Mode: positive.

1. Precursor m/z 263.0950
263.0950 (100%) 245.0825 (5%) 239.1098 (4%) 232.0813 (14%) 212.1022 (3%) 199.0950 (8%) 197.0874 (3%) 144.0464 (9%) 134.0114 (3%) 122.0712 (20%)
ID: [M+H]+ of C12H14N4OS; best candidate, uncertain: Thiochrome, CC1=C(CCO)SC2=Nc3nc(C)ncc3CN21. Likely class: Diazines. It comes off at 2.0 min.
Ranked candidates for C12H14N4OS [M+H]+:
- Thiochrome, CC1=C(CCO)SC2=Nc3nc(C)ncc3CN21, p=56%
- CNc1nc2cc(CCO)sc2n2c(C)cnc12, p=4%
- not listed, p=40%
Assigned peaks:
- 122.0712 C6H8N3+
- 144.0464 C6H10NOS+
- 199.0950 C11H11N4+ loss of CH4OS
- 245.0825 C12H13N4S+ loss of H2O
- 263.0950 C12H15N4OS+ (precursor)

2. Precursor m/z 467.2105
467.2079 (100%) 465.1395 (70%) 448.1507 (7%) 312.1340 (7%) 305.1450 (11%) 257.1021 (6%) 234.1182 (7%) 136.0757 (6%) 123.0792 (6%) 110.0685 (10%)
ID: Tentative composition C18H36NaO12+. This scan alone may not settle the call. It comes off at 2.4 min.

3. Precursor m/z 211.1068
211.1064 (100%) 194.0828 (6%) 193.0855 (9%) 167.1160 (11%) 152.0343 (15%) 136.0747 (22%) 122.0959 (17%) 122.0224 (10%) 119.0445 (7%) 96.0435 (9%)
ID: Tentative composition C10H15N2O3+. It comes off at 2.4 min.
Assigned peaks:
- 96.0435 C5H6NO+
- 119.0445 C3H7N2O3+ loss of C7H8
- 122.0224 C6H4NO2+ loss of C4H11NO
- 122.0959 C8H12N+ loss of C2H3NO3
- 136.0747 C8H10NO+ loss of C2H5NO2
- 152.0343 C7H6NO3+ loss of C3H9N
- 167.1160 C9H15N2O+ loss of CO2
- 211.1064 C10H15N2O3+ (precursor)

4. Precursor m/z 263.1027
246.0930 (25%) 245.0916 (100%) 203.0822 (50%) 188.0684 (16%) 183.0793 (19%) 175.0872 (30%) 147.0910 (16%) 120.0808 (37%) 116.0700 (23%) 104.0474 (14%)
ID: Tentative composition C13H15N2O4+. It comes off at 2.5 min.
Assigned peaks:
- 104.0474 C7H6N+
- 116.0700 C5H10NO2+
- 120.0808 C8H10N+
- 147.0910 C9H11N2+
- 175.0872 C10H11N2O+ loss of C3H4O3
- 188.0684 C11H10NO2+ loss of C2H5NO2
- 203.0822 C11H11N2O2+ loss of C2H4O2
- 245.0916 C13H13N2O3+ loss of H2O

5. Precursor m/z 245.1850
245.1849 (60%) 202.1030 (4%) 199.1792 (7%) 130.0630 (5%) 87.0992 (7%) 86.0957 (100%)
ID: Ion C12H25N2O3+, likely [M+H]+ of C12H24N2O3; structure open. This scan alone may not settle the call. It comes off at 2.5 min.
Ranked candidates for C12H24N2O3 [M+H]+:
- Leucylleucine, CC(C)CC(N)C(=O)NC(CC(C)C)C(=O)O, p=18%
- H-Leu-Ile-OH, CCC(C)C(NC(=O)C(N)CC(C)C)C(=O)O, p=5%
- not listed, p=77%
Assigned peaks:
- 86.0957 C5H12N+
- 130.0630 C9H8N+
- 199.1792 C11H23N2O+ loss of CH2O2
- 245.1849 C12H25N2O3+ (precursor)

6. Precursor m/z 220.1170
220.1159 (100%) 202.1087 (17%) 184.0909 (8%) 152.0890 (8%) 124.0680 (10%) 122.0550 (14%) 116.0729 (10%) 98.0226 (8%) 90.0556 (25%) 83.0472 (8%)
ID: Tentatively pantothenic acid, CC(C)(CO)C(O)C(=O)NCCC(=O)O or a related isomer (C9H17NO5, [M+H]+). It comes off at 1.8 min.

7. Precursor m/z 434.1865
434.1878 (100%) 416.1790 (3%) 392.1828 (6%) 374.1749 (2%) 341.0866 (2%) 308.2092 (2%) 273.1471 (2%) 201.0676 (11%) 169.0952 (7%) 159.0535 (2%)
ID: Candidate ion formulas, none certain: C19H29N3NaO7+ 0.10. It comes off at 1.7 min.

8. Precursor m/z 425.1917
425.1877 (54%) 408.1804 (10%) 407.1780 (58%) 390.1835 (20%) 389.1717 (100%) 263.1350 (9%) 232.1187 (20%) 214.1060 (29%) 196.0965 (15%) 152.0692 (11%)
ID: Mass differences fit H2O to 407.1780, 2 H2O to 389.1717. It comes off at 2.3 min.

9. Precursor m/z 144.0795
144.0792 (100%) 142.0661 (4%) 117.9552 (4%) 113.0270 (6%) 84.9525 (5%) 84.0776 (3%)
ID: Tentative composition C10H10N+. It comes off at 2.4 min.

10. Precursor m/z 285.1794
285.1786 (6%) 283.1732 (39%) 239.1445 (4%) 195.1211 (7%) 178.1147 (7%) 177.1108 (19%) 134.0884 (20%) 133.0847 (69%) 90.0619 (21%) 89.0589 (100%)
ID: Tentative composition C14H25N2O4+. This ion alone may not settle the call. It comes off at 2.4 min.

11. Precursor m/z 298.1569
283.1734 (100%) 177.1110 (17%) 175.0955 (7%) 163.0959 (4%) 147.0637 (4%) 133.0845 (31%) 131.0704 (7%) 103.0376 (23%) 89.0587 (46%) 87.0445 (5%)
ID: Low-mass fragments fit 103.0376 C4H7O3+, 89.0587 C4H9O2+, 87.0445 C4H7O2+. It comes off at 2.5 min.

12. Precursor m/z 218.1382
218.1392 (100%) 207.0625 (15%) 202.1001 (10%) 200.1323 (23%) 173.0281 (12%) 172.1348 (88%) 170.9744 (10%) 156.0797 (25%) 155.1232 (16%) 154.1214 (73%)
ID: The ion is C10H20NO4+. It comes off at 2.3 min.

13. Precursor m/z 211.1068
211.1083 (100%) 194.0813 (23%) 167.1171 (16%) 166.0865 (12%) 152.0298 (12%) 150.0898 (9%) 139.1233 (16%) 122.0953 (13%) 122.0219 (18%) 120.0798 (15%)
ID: Tentative composition C10H15N2O3+. It comes off at 2.3 min.
Assigned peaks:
- 120.0798 C8H10N+ loss of C2H5NO3
- 122.0219 C6H4NO2+ loss of C4H11NO
- 122.0953 C8H12N+ loss of C2H3NO3
- 139.1233 C8H15N2+ loss of C2O3
- 150.0898 C9H12NO+ loss of CH3NO2
- 166.0865 C9H12NO2+ loss of CH3NO
- 167.1171 C9H15N2O+ loss of CO2
- 194.0813 C10H12NO3+ loss of NH3
- 211.1083 C10H15N2O3+ (precursor)

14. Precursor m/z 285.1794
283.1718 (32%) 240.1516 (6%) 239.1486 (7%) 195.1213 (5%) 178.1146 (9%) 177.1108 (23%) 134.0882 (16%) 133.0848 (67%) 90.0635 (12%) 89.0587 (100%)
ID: Tentative composition C14H25N2O4+. This ion alone may not settle the call. It comes off at 2.4 min.

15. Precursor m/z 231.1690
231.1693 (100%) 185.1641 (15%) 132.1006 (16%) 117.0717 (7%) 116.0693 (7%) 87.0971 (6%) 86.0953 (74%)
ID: Ion C11H23N2O3+, likely [M+H]+ of C11H22N2O3; structure open. It comes off at 2.2 min.
Ranked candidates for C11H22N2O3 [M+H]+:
- CCCCNCC(=O)NC(C(=O)O)C(C)C, p=30%
- Leucylvaline, CC(C)CC(N)C(=O)NC(C(=O)O)C(C)C, p=12%
- H-Ile-Val-OH, CCC(C)C(N)C(=O)NC(C(=O)O)C(C)C, p=7%
- Valylleucine, CC(C)CC(NC(=O)C(N)C(C)C)C(=O)O, p=4%
- not listed, p=47%
Assigned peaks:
- 86.0953 C5H12N+
- 116.0693 C5H10NO2+
- 132.1006 C6H14NO2+ loss of C5H9NO
- 185.1641 C10H21N2O+ loss of CH2O2
- 231.1693 C11H23N2O3+ (precursor)

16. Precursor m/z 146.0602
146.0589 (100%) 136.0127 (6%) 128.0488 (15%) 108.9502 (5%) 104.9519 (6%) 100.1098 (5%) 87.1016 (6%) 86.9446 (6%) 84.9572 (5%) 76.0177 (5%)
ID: The ion is C9H8NO+. This scan alone may not settle the call. It comes off at 1.6 min.

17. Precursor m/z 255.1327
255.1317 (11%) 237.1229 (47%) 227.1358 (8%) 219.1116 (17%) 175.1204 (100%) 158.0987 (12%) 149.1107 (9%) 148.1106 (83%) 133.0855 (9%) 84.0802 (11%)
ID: Tentatively pyrraline, NC(CCCCn1c(C=O)ccc1CO)C(=O)O or a related isomer (C12H18N2O4, [M+H]+). Likely class: Carboxylic acids and derivatives. It comes off at 2.0 min.
Ranked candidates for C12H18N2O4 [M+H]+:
- pyrraline, NC(CCCCn1c(C=O)ccc1CO)C(=O)O, p=32%
- NCCCCC(C(=O)O)n1c(C=O)ccc1CO (in silico), p=3%
- not listed, p=65%
Assigned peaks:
- 84.0802 C5H10N+
- 133.0855 C6H13O3+
- 148.1106 C10H14N+
- 175.1204 C11H15N2+ loss of CH4O4
- 219.1116 C12H15N2O2+ loss of 2 H2O
- 227.1358 C11H19N2O3+ loss of CO
- 237.1229 C12H17N2O3+ loss of H2O

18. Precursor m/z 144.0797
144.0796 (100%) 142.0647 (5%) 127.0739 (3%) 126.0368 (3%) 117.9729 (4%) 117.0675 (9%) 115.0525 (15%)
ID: Tentative composition C10H10N+. It comes off at 2.3 min.
Assigned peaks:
- 115.0525 C9H7+ loss of CH3N
- 117.0675 C9H9+ loss of HCN
- 144.0796 C10H10N+ (precursor)

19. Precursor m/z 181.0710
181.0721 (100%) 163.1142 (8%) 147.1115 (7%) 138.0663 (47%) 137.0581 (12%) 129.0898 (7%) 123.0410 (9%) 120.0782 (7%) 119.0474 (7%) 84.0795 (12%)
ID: [M+H]+ of C7H8N4O2; best candidate, uncertain: Theobromine, Cn1cnc2c1c(=O)[nH]c(=O)n2C. This scan alone may not settle the call. It comes off at 2.0 min.
Ranked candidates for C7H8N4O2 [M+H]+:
- Theobromine, Cn1cnc2c1c(=O)[nH]c(=O)n2C, p=57%
- not listed, p=43%
Assigned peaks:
- 138.0663 C6H8N3O+ loss of HNCO
- 181.0721 C7H9N4O2+ (precursor)

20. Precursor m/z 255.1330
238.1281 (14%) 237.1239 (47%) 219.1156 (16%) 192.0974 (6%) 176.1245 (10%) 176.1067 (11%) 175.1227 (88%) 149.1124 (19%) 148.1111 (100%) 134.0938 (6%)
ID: Tentatively pyrraline, NC(CCCCn1c(C=O)ccc1CO)C(=O)O or a related isomer (C12H18N2O4, [M+H]+). It comes off at 2.1 min.
Ranked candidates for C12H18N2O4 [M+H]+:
- pyrraline, NC(CCCCn1c(C=O)ccc1CO)C(=O)O, p=32%
- NCCCCC(C(=O)O)n1c(C=O)ccc1CO (in silico), p=3%
- not listed, p=65%
Assigned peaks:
- 148.1111 C10H14N+
- 175.1227 C11H15N2+ loss of CH4O4
- 176.1067 C11H14NO+ loss of CH5NO3
- 237.1239 C12H17N2O3+ loss of H2O

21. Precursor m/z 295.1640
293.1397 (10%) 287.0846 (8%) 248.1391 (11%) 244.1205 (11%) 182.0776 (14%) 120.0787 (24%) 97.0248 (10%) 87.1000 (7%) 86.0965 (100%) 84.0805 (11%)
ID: Ion C15H23N2O4+, likely [M+H]+ of C15H22N2O4; structure open. Likely class: Carboxylic acids and derivatives. It comes off at 2.3 min.
Ranked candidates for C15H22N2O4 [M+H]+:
- H-Leu-Tyr-OH, CC(C)CC(N)C(=O)NC(Cc1ccc(O)cc1)C(=O)O, p=34%
- Ile-Tyr, CCC(C)C(N)C(=O)NC(Cc1ccc(O)cc1)C(=O)O, p=7%
- not listed, p=59%
Assigned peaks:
- 84.0805 C5H10N+
- 86.0965 C5H12N+
- 120.0787 C8H10N+

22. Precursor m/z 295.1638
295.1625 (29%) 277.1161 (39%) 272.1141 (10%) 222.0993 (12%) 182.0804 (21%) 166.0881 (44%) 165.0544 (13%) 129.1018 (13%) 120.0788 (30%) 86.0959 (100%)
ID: Ion C15H23N2O4+, likely [M+H]+ of C15H22N2O4; structure open. This scan alone may not settle the call. It comes off at 2.3 min.
Ranked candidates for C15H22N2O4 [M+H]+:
- H-Leu-Tyr-OH, CC(C)CC(N)C(=O)NC(Cc1ccc(O)cc1)C(=O)O, p=15%
- Ile-Tyr, CCC(C)C(N)C(=O)NC(Cc1ccc(O)cc1)C(=O)O, p=6%
- not listed, p=79%
Assigned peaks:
- 86.0959 C5H12N+
- 120.0788 C8H10N+
- 129.1018 C6H13N2O+
- 165.0544 C9H9O3+
- 182.0804 C9H12NO3+
- 295.1625 C15H23N2O4+ (precursor)

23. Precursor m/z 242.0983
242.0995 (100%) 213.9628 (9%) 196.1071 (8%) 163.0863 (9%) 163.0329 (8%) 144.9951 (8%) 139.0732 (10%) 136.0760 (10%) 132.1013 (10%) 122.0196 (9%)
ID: The ion is C9H17NNaO5+. This ion alone may not settle the call. It comes off at 1.8 min.

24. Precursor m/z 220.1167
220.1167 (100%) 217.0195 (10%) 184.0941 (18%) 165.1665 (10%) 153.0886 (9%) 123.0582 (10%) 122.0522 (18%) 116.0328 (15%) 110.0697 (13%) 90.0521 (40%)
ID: Ion C9H18NO5+, likely [M+H]+ of C9H17NO5; structure open. It comes off at 1.8 min.

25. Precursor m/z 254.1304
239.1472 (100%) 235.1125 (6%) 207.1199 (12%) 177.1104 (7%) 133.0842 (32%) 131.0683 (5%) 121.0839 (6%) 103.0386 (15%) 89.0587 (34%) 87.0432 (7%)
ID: Low-mass fragments fit 121.0839 C5H13O3+. It comes off at 2.2 min.

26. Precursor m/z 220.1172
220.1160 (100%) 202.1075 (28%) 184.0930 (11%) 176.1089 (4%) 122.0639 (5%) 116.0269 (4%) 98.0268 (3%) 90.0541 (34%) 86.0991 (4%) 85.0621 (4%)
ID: [M+H]+ of C9H17NO5; best candidate, uncertain: pantothenic acid, CC(C)(CO)C(O)C(=O)NCCC(=O)O. It comes off at 1.8 min.
Ranked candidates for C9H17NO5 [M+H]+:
- pantothenic acid, CC(C)(CO)C(O)C(=O)NCCC(=O)O, p=56%
- not listed, p=44%
Assigned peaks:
- 90.0541 C3H8NO2+
- 202.1075 C9H16NO4+ loss of H2O
- 220.1160 C9H18NO5+ (precursor)

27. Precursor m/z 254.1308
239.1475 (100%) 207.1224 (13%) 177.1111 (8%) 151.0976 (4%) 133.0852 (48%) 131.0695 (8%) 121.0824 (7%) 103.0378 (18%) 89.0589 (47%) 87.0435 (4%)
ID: Low-mass fragments fit 103.0378 C4H7O3+. It comes off at 2.2 min.

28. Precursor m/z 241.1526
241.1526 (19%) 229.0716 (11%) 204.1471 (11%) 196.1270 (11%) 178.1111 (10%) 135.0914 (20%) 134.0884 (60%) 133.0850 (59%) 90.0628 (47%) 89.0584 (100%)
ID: Low-mass fragments fit 89.0584 C4H9O2+. It comes off at 2.2 min.

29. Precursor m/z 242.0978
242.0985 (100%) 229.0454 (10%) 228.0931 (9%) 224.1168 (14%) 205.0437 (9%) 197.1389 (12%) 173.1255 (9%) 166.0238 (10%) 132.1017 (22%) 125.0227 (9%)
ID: The ion is C9H17NNaO5+. This ion alone may not settle the call. It comes off at 1.8 min.

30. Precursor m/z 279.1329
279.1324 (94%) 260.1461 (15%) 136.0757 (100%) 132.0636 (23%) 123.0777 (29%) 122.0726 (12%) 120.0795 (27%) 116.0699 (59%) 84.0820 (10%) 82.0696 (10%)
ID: Tentatively tyrosyl-proline, NC(Cc1ccc(O)cc1)C(=O)N1CCCC1C(=O)O or a related isomer (C14H18N2O4, [M+H]+). It comes off at 2.1 min.
Ranked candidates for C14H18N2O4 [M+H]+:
- tyrosyl-proline, NC(Cc1ccc(O)cc1)C(=O)N1CCCC1C(=O)O, p=44%
- not listed, p=56%
Assigned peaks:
- 84.0820 C5H10N+
- 116.0699 C5H10NO2+
- 120.0795 C8H10N+
- 132.0636 C5H10NO3+
- 136.0757 C8H10NO+
- 279.1324 C14H19N2O4+ (precursor)

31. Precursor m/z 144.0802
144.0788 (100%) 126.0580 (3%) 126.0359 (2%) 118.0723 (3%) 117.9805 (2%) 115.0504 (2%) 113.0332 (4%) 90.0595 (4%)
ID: Tentative composition C10H10N+. This scan alone may not settle the call. It comes off at 2.3 min.

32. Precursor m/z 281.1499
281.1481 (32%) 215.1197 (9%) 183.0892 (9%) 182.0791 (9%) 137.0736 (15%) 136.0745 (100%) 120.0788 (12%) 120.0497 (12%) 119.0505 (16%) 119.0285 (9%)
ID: Tentative composition C14H21N2O4+. It comes off at 2.0 min.
Assigned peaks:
- 120.0788 C8H10N+
- 136.0745 C8H10NO+
- 182.0791 C9H12NO3+ loss of C5H9NO
- 183.0892 C12H11N2+ loss of C2H10O4
- 281.1481 C14H21N2O4+ (precursor)

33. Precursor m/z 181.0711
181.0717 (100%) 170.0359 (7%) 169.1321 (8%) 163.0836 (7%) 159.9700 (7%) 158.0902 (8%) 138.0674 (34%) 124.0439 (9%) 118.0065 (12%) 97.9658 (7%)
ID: Tentative composition C7H9N4O2+. This scan alone may not settle the call. It comes off at 2.0 min.

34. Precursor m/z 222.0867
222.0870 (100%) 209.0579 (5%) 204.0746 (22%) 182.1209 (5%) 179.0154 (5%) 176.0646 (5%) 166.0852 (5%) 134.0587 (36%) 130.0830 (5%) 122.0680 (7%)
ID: Ion C10H12N3O3+, likely [M+H]+ of C10H11N3O3; structure open. This scan alone may not settle the call. It comes off at 2.2 min.
Ranked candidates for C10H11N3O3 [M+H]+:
- 4-(3-oxo-[1,2,4]triazolo[4,3-a]pyridin-2-yl)butanoic acid, O=C(O)CCCn1nc2ccccn2c1=O (in silico), p=11%
- not listed, p=89%
Assigned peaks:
- 134.0587 C8H8NO+ loss of C2H4N2O2
- 166.0852 C9H12NO2+ loss of CN2O
- 204.0746 C10H10N3O2+ loss of H2O
- 222.0870 C10H12N3O3+ (precursor)

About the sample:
Organism or sample type: Homo sapiens
Instrument: maXis
Study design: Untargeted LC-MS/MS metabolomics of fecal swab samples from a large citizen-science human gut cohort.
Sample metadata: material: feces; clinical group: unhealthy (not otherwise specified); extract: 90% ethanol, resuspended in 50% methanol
Title: AmericanGut3K dataset
Keywords: Fecal
Accession: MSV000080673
